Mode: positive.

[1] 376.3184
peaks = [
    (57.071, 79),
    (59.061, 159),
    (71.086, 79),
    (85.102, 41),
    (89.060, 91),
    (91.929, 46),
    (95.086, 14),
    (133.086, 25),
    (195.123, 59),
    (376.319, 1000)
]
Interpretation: By mass alone: 95.086 C7H11+, 89.060 C4H9O2+, 85.102 C6H13+, 71.086 C5H11+, 59.061 C2H7N2+, 57.071 C4H9+. Formula: undetermined. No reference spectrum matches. Elutes at 4.1 min.

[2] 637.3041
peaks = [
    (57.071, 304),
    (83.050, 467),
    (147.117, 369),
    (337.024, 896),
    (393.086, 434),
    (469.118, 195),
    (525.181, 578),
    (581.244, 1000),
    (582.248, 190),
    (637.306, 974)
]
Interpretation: Tentative composition C33H51O8P2+. (p = 0.66). Elutes at 4.1 min.
Fragment ions: 637.306 = C33H51O8P2+ precursor | 581.244 = C29H43O8P2+ (C4H8 lost) | 525.181 = C25H35O8P2+ | 469.118 = C21H27O8P2+ | 393.086 = C15H23O8P2+ | 147.117 = C11H15+ | 83.050 = C5H7O+ | 57.071 = C4H9+

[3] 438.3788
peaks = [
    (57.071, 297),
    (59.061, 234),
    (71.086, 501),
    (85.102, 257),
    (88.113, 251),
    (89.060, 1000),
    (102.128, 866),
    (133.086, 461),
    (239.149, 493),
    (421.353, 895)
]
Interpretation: Tentative composition C23H52NO6+. Class: Organooxygen compounds. (p = 0.77). Elutes at 4.0 min.
Fragment ions: 421.353 = C23H49O6+ (NH3 lost) | 239.149 = C10H23O6+ | 85.102 = C6H13+ | 71.086 = C5H11+ | 57.071 = C4H9+

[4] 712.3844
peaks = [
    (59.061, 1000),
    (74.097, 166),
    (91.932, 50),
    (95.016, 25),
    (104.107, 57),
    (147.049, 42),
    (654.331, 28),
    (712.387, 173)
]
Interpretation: By mass alone: 104.107 C5H14NO+, 74.097 C4H12N+, 59.061 C2H7N2+. Formula: undetermined. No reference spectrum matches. Elutes at 4.1 min.

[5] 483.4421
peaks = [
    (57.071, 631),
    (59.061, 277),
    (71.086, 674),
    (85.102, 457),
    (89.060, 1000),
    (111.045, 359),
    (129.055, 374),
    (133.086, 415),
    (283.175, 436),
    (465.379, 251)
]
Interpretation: C30H59O4+; most likely C30H58O4 as [M+H]+. No structure assigned. (p = 0.76). Elutes at 4.0 min.
Fragment ions: 129.055 = C6H9O3+ | 111.045 = C6H7O2+ | 85.102 = C6H13+ | 71.086 = C5H11+ | 57.071 = C4H9+
Possible structures for C30H58O4 [M+H]+ (probability): 7% bis(10-methylundecyl) hexanedioate, CC(C)CCCCCCCCCOC(=O)CCCCC(=O)OCCCCCCCCCC(C)C | 4% didodecyl hexanedioate, CCCCCCCCCCCCOC(=O)CCCCC(=O)OCCCCCCCCCCCC | 89% none of these

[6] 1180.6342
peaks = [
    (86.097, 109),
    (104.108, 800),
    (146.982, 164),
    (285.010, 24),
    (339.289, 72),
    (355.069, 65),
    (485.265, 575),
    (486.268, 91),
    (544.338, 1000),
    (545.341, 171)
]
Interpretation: By mass alone: 104.108 C5H14NO+, 86.097 C5H12N+. Formula: undetermined. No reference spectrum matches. Elutes at 4.1 min.

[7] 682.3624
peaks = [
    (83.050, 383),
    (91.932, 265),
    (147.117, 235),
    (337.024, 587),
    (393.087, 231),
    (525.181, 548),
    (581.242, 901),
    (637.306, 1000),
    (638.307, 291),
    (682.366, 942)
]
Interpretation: Precursor loses C2H7N to 637.306. By mass alone: 147.117 C11H15+. Candidate ion formulas, none certain: C35H56NO10S+ (82% of fragment height). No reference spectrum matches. Elutes at 4.1 min.

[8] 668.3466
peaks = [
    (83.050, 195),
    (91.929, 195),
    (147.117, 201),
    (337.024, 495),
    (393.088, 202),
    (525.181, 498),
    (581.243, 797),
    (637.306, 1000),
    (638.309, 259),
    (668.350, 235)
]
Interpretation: Precursor loses CH5N to 637.306. Formula: undetermined. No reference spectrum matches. Elutes at 4.1 min.

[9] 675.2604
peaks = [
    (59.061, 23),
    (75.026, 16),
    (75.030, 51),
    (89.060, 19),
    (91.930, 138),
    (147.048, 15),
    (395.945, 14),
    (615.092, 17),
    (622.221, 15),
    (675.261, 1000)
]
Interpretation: Tentative composition C33H50KO8P2+. Another ion of the same compound would help confirm this. Elutes at 4.1 min.

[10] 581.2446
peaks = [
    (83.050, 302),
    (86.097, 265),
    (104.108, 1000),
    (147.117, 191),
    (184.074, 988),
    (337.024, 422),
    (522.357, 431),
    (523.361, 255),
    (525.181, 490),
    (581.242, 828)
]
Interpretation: By mass alone: 147.117 C11H15+, 104.108 C5H14NO+, 86.097 C5H12N+. Formula: undetermined. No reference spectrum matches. Elutes at 4.1 min.

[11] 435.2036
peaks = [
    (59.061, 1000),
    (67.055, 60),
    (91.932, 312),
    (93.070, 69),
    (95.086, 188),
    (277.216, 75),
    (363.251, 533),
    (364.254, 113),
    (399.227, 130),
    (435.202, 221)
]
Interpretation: By mass alone: 95.086 C7H11+, 93.070 C7H9+, 67.055 C5H7+, 59.061 C2H7N2+. Formula: undetermined. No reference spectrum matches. Elutes at 4.0 min.

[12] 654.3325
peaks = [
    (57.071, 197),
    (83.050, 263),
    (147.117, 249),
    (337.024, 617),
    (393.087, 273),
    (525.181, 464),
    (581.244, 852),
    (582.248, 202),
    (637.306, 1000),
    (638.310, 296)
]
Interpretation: Tentative composition C33H54NO8P2+. (p = 0.79). Elutes at 4.1 min.
Fragment ions: 637.306 = C33H51O8P2+ (NH3 lost) | 581.244 = C29H43O8P2+ (C4H11N lost) | 525.181 = C25H35O8P2+ | 393.087 = C15H23O8P2+ | 147.117 = C11H15+ | 83.050 = C5H7O+ | 57.071 = C4H9+
Possible structures for C33H50O8P2 [M+NH4]+ (probability): 51% CC(C)(C)c1ccc(OP2(=O)OCC3(CO2)COP(=O)(Oc2ccc(C(C)(C)C)cc2C(C)(C)C)OC3)c(C(C)(C)C)c1 | 49% none of these

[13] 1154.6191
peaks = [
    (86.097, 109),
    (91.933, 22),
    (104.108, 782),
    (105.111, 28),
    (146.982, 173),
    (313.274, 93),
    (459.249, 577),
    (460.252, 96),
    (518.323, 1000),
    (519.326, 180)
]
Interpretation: By mass alone: 104.108 C5H14NO+, 86.097 C5H12N+. Formula: undetermined. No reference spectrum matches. Elutes at 4.1 min.

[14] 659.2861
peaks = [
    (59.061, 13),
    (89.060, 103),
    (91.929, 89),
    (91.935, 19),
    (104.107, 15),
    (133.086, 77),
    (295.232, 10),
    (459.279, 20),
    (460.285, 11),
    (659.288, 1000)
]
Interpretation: Tentatively CC(C)(C)c1ccc(OP2(=O)OCC3(CO2)COP(=O)(Oc2ccc(C(C)(C)C)cc2C(C)(C)C)OC3)c(C(C)(C)C)c1 (C33H50O8P2, [M+Na]+). Another ion of the same compound would help confirm this. (p = 0.60). Elutes at 4.1 min.

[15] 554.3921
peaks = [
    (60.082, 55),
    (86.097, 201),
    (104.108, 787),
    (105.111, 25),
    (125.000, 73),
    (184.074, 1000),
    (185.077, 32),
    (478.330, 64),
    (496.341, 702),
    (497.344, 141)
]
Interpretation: C26H57N3O7P+; most likely C26H53N2O7P as [M+NH4]+. No structure assigned. (p = 0.72). Elutes at 4.1 min.
Fragment ions: 496.341 = C24H51NO7P+ (C2H6N2 lost) | 478.330 = C24H49NO6P+ (C2H8N2O lost) | 125.000 = C2H6O4P+ | 104.108 = C5H14NO+ | 86.097 = C5H12N+ | 60.082 = C3H10N+

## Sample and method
Species: Homo sapiens
Mass spectrometer: Q-Exactive
Preparation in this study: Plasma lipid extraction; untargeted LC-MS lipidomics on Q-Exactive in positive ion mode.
Clinical group: normal control
Material: plasma
Method: positive mode LC-MS, Q-Exactive
Dataset: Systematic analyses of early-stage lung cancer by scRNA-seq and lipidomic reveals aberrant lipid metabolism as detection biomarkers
